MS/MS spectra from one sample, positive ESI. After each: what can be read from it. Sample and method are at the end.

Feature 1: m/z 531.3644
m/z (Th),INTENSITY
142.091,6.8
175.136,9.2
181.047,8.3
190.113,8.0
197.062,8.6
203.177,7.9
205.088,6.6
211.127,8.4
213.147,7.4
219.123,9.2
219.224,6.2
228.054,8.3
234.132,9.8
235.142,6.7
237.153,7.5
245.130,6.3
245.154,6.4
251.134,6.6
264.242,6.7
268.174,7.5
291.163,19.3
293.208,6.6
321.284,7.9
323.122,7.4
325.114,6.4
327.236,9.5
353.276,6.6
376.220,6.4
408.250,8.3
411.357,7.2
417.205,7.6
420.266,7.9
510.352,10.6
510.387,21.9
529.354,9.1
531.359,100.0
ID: Best ion formula, uncertain: C30H52NaO6+. Another ion of the same compound would help confirm this. Observed at 7.9 min.

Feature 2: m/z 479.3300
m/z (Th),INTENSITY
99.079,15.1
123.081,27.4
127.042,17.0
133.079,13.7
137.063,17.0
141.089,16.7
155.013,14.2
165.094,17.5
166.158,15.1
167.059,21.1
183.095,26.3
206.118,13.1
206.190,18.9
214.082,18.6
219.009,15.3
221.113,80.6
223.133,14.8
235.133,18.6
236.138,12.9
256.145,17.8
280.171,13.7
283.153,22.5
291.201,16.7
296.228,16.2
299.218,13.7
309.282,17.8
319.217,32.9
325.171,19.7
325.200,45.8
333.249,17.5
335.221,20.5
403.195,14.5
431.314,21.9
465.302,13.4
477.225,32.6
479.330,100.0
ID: Best ion formula, uncertain: C26H48NaO6+. This scan alone may not settle the call. Observed at 7.1 min.

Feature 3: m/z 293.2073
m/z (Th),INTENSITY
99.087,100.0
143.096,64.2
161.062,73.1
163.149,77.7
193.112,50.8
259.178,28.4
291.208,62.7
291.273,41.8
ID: Best ion formula, uncertain: C18H29O3+. This scan alone may not settle the call. Observed at 7.5 min.

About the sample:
Source given for the study: environmental samples
Instrument: maXis
Treatment: cadaver decomposition
Setting: temperate forest facility
Material: soil swab near human cadaver
Method: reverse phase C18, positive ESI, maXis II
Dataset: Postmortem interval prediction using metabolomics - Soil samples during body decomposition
